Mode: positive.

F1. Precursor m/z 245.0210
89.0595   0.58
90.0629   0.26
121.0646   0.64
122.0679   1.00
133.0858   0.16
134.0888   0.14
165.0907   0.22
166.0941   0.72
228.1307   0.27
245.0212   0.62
Fragments with one fitting formula: 121.0646 C8H9O+. Eluted at 15.0 min.

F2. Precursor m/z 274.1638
87.0439   1.00 C4H7O2+
116.0703   0.15 C5H10NO2+
119.0490   0.25 C8H7O+
121.0646   0.64 C8H9O+
135.0801   1.00 C9H11O+
147.0801   0.37 C10H11O+
163.0751   0.15 C10H11O2+
165.0908   0.26 C10H13O2+
207.1012   0.37 C12H15O3+ (loss of CH9NO2)
214.1797   0.68
Ion formula probably C13H24NO5+. Estimated probability 0.57. Eluted at 15.0 min.

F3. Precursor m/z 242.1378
87.0440   1.00 C4H7O2+
119.0487   0.09 C8H7O+
121.0646   0.52 C8H9O+
135.0802   0.39 C9H11O+
145.0647   0.06 C10H9O+ (loss of C2H11NO3)
147.0801   0.07 C10H11O+ (loss of C2H9NO3)
165.0906   0.17 C10H13O2+ (loss of C2H7NO2)
168.0568   0.08
207.1013   0.12 C12H15O3+ (loss of H2O + NH3)
242.1380   0.20 precursor
Ion formula probably C12H20NO4+. Estimated probability 0.86. Eluted at 15.1 min.

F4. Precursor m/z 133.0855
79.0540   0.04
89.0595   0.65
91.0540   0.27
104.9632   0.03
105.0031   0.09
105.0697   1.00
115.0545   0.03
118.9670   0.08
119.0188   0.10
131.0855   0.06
Ion formula probably C6H13O3+. Another ion of the same compound would help confirm this. Eluted at 15.1 min.

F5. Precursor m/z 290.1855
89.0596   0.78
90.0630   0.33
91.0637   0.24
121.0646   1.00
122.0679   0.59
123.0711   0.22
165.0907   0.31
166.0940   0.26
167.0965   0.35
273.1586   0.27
C16H24N3O2+; most likely C16H23N3O2 as [M+H]+. No structure assigned. Eluted at 15.1 min.

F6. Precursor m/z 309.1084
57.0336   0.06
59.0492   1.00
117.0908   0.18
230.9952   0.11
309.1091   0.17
Fragments with one fitting formula: 117.0908 C6H13O2+, 59.0492 C3H7O+, 57.0336 C3H5O+. Formula candidates: C14H17N2O6+ 0.23; C12H22O7P+ 0.15. Eluted at 15.1 min.

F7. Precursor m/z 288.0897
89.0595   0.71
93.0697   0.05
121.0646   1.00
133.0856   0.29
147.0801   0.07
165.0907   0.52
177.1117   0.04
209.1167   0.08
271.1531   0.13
Formula candidates: C12H18NO5S+ 0.80. The first would be C12H17NO5S as [M+H]+. Under C12H18NO5S+: assigned ions: 209.1167 C12H17O3+, 165.0907 C10H13O2+, 147.0801 C10H11O+, 133.0856 C6H13O3+, 121.0646 C8H9O+, 93.0697 C7H9+, 89.0595 C4H9O2+. Eluted at 15.1 min.

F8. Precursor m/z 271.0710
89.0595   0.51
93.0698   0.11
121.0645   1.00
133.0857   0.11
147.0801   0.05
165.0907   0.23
Fragments with one fitting formula: 133.0857 C6H13O3+, 121.0645 C8H9O+, 93.0698 C7H9+, 89.0595 C4H9O2+. Eluted at 15.1 min.

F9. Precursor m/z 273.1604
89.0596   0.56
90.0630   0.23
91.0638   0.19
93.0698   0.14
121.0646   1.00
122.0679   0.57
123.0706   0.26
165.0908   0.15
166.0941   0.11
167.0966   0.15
Ion formula probably C14H23O5+. What was isolated is the M+2 isotope of that ion. Estimated probability 0.67. Eluted at 15.2 min.

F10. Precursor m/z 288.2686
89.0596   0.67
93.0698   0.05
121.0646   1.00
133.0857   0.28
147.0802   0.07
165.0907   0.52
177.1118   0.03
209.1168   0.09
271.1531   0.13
No confident match or formula. Eluted at 15.2 min.

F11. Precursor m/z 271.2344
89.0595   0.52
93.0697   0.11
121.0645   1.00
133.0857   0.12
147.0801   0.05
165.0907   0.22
Unassigned. Eluted at 15.2 min.

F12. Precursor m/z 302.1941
87.0439   1.00 C4H7O2+
103.0388   0.44 C4H7O3+
121.0645   0.36 C8H9O+
133.0645   0.15 C9H9O+
135.0801   0.26 C9H11O+
153.0907   0.17 C9H13O2+
161.0957   0.08 C11H13O+
165.0907   0.20 C10H13O2+
179.1062   0.11
221.1166   0.08 C13H17O3+ (loss of C2H11NO2)
Ion formula probably C15H28NO5+. A better scan would help confirm this. Estimated probability 0.78. Eluted at 15.2 min.

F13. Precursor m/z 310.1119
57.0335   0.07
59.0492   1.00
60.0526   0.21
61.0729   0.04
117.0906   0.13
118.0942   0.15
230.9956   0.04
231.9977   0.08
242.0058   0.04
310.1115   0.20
Fragments with one fitting formula: 117.0906 C6H13O2+, 59.0492 C3H7O+, 57.0335 C3H5O+. Formula candidates: C11H20NO9+ 0.22. Eluted at 15.2 min.

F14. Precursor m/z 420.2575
87.0439   0.06 C4H7O2+
89.0596   1.00 C4H9O2+ (piece *CCOCCO)
107.0701   0.04
121.0646   0.11 C8H9O+ (piece *CCOc1ccccc1)
131.0702   0.03
133.0857   0.90 C6H13O3+ (piece *CCOCCOCCO)
147.0800   0.04 C10H11O+
177.1117   0.09 C8H17O4+ (piece *CCOCCOCCOCCO)
[M+NH4]+ of C20H34O8, probably OCCOCCOCCOCCOCCOCCOCCOc1ccccc1. Class: Phenol ethers. Estimated probability 0.73. Eluted at 15.2 min.
Structure candidates for C20H34O8 [M+NH4]+, most likely first: OCCOCCOCCOCCOCCOCCOCCOc1ccccc1 0.73 | something else 0.27

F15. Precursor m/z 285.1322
87.0440   1.00 C4H7O2+
89.0596   0.06 C4H9O2+
93.0698   0.07 C7H9+
103.0388   0.51 C4H7O3+
121.0646   0.54 C8H9O+
133.0646   0.18 C9H9O+
135.0802   0.39 C9H11O+
149.0961   0.06 C10H13O+
153.0908   0.08 C9H13O2+
165.0907   0.10 C10H13O2+
C14H21O6+; most likely C14H20O6 as [M+H]+. No structure assigned. Estimated probability 0.86. Eluted at 15.2 min.

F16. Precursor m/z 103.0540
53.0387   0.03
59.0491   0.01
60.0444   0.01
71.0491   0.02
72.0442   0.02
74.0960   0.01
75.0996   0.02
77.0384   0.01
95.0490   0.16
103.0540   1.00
The ion is C8H7+. Another ion of the same compound would help confirm this. Eluted at 15.2 min.

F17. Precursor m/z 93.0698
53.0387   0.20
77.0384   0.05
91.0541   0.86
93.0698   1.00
The ion is C7H9+. Eluted at 15.3 min.

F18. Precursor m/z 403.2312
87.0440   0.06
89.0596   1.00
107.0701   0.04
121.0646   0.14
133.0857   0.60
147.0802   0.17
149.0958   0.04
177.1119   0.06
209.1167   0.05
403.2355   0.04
Formula candidates: C20H35O8+ 0.68. The first would be C20H34O8 as [M+H]+. Under C20H35O8+: fragments: 209.1167 C12H17O3+, 177.1119 C8H17O4+, 147.0802 C10H11O+, 133.0857 C6H13O3+, 121.0646 C8H9O+, 107.0701 C4H11O3+, 89.0596 C4H9O2+, 87.0440 C4H7O2+. Eluted at 15.3 min.

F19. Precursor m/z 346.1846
87.0439   0.69 C4H7O2+
89.0595   0.49 C4H9O2+
103.0388   0.80 C4H7O3+
121.0646   1.00 C8H9O+
133.0857   0.21 C6H13O3+
135.0801   0.40 C9H11O+
165.0907   0.50 C10H13O2+
177.0906   0.18 C11H13O2+
179.1062   0.19 C11H15O2+
197.1168   0.26 C11H17O3+
Tentatively O=C(O)COCCOCCOCCOCCOc1ccccc1 or a related isomer (C16H24O7, [M+NH4]+). Estimated probability 0.50. Eluted at 15.3 min.
Structure candidates for C16H24O7 [M+NH4]+, most likely first: O=C(O)COCCOCCOCCOCCOc1ccccc1 0.22 | something else 0.78

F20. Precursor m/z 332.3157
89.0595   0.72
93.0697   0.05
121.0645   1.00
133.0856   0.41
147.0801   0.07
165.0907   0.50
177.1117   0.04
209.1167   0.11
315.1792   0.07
Ion formula probably C19H42NO3+. Eluted at 15.4 min.

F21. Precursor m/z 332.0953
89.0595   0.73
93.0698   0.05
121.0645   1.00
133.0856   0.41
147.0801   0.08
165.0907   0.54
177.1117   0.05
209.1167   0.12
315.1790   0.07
Formula candidates: C17H18NO4S+ 0.58; C11H19NNaO9+ 0.12. The first would be C17H17NO4S as [M+H]+. Under C17H18NO4S+: fragment formulas: 165.0907 C10H13O2+, 147.0801 C10H11O+, 121.0645 C8H9O+, 93.0698 C7H9+. Eluted at 15.4 min.

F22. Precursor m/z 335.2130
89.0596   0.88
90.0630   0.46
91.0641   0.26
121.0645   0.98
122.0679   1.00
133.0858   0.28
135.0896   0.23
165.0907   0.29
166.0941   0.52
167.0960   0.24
Fragments with one fitting formula: 133.0858 C6H13O3+, 121.0645 C8H9O+, 89.0596 C4H9O2+. Eluted at 15.4 min.

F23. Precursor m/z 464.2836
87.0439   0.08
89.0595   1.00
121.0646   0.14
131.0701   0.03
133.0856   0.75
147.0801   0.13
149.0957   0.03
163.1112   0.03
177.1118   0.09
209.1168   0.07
Fragments with one fitting formula: 133.0856 C6H13O3+, 121.0646 C8H9O+, 89.0595 C4H9O2+, 87.0439 C4H7O2+. Formula candidates: C22H42NO9+ 0.49. Eluted at 15.4 min.

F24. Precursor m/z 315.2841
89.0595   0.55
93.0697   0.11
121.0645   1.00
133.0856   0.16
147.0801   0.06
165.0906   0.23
Fragments with one fitting formula: 93.0697 C7H9+, 89.0595 C4H9O2+. Eluted at 15.4 min.

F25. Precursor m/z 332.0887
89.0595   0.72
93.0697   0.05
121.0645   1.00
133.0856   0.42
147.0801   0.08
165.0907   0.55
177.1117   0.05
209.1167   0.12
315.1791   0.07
Formula candidates: C13H19NO7P+ 0.83. Under C13H19NO7P+: main product ions: 209.1167 C12H17O3+, 165.0907 C10H13O2+, 147.0801 C10H11O+, 133.0856 C6H13O3+, 121.0645 C8H9O+, 93.0697 C7H9+, 89.0595 C4H9O2+. Eluted at 15.4 min.

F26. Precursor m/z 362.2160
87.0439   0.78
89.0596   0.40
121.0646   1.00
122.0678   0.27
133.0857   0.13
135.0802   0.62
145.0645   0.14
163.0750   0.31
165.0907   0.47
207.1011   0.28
Fragments with one fitting formula: 135.0802 C9H11O+, 133.0857 C6H13O3+, 121.0646 C8H9O+, 89.0596 C4H9O2+, 87.0439 C4H7O2+. Formula candidates: C17H32NO7+ 0.28. Eluted at 15.5 min.

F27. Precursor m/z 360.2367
89.0595   0.81 C4H9O2+
90.0629   0.23
93.0697   0.12 C7H9+
94.0731   0.07
121.0646   1.00 C8H9O+
122.0678   0.77
133.0856   0.22 C6H13O3+
134.0889   0.10
165.0907   0.21 C10H13O2+
166.0940   0.26
Tentatively CCOCCOCCOCCOCCOCCOc1ccccc1 or a related isomer (C18H30O6, [M+NH4]+). Estimated probability 0.51. Eluted at 15.5 min.
Structure candidates for C18H30O6 [M+NH4]+, most likely first: CCOCCOCCOCCOCCOCCOc1ccccc1 0.30 | CCc1ccccc1OCCOCCOCCOCCOCCO 0.05 | something else 0.65

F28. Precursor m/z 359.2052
87.0439   0.03
89.0595   0.61 C4H9O2+
93.0697   0.11 C7H9+
121.0645   1.00 C8H9O+
133.0856   0.19 C6H13O3+
147.0800   0.06 C10H11O+
165.0906   0.27 C10H13O2+
Tentatively OCCOCCOCCOCCOCCOCCOc1ccccc1 (C18H30O7, [M+H]+). Class: Phenol ethers. Estimated probability 0.68. Eluted at 15.5 min.
Structure candidates for C18H30O7 [M+H]+, most likely first: OCCOCCOCCOCCOCCOCCOc1ccccc1 0.68 | something else 0.32

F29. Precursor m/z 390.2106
87.0439   0.46 C4H7O2+
89.0595   0.49 C4H9O2+
103.0388   0.87 C4H7O3+
121.0645   1.00 C8H9O+
131.0700   0.27 C6H11O3+
133.0856   0.33 C6H13O3+
135.0801   0.27 C9H11O+
165.0907   0.63 C10H13O2+
179.1062   0.22 C11H15O2+
209.1167   0.14 C12H17O3+
Tentatively O=C(O)COCCOCCOCCOCCOCCOc1ccccc1 (C18H28O8, [M+NH4]+). Estimated probability 0.53. Eluted at 15.5 min.
Structure candidates for C18H28O8 [M+NH4]+, most likely first: O=C(O)COCCOCCOCCOCCOCCOc1ccccc1 0.53 | something else 0.47

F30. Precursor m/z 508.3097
87.0440   0.08 C4H7O2+
89.0595   1.00 C4H9O2+ (piece *CCOCCO)
121.0645   0.10 C8H9O+ (piece *CCOc1ccccc1)
133.0856   0.76 C6H13O3+ (piece *CCOCCOCCO)
147.0801   0.10 C10H11O+
177.1118   0.11 C8H17O4+ (piece *CCOCCOCCOCCO)
209.1168   0.05 C12H17O3+ (piece *CCOCCOCCOc1ccccc1)
[M+NH4]+ of C24H42O10, probably OCCOCCOCCOCCOCCOCCOCCOCCOCCOc1ccccc1. Class: Phenol ethers. Estimated probability 0.73. Eluted at 15.5 min.
Structure candidates for C24H42O10 [M+NH4]+, most likely first: OCCOCCOCCOCCOCCOCCOCCOCCOCCOc1ccccc1 0.73 | something else 0.27

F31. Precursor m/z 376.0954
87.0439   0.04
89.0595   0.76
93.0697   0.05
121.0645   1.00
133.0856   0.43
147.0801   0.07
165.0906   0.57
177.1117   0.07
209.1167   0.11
Fragments with one fitting formula: 133.0856 C6H13O3+, 121.0645 C8H9O+, 93.0697 C7H9+, 89.0595 C4H9O2+. Eluted at 15.5 min.

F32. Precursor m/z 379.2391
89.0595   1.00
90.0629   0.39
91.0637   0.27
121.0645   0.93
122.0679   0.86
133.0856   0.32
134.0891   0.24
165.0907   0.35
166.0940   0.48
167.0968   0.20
Fragments with one fitting formula: 133.0856 C6H13O3+, 121.0645 C8H9O+, 89.0595 C4H9O2+. Eluted at 15.5 min.

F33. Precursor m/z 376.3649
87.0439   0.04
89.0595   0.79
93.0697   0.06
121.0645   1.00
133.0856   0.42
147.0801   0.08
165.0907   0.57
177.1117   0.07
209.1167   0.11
Fragments with one fitting formula: 133.0856 C6H13O3+, 121.0645 C8H9O+, 93.0697 C7H9+, 89.0595 C4H9O2+. Eluted at 15.5 min.

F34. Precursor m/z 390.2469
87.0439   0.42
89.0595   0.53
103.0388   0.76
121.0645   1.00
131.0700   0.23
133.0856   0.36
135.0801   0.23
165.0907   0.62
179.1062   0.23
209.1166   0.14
Formula candidates: C19H36NO7+ 0.58. Under C19H36NO7+: peaks explained: 209.1166 C12H17O3+, 179.1062 C11H15O2+, 165.0907 C10H13O2+, 135.0801 C9H11O+, 133.0856 C6H13O3+, 131.0700 C6H11O3+, 121.0645 C8H9O+, 103.0388 C4H7O3+, 89.0595 C4H9O2+, 87.0439 C4H7O2+. Eluted at 15.6 min.

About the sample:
MS platform: Q Exactive HF
Setting: river, Luxembourg monitoring
Material: river surface water
Extract: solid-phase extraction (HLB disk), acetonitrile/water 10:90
Method: LC-HRMS Q Exactive HF, positive mode
Data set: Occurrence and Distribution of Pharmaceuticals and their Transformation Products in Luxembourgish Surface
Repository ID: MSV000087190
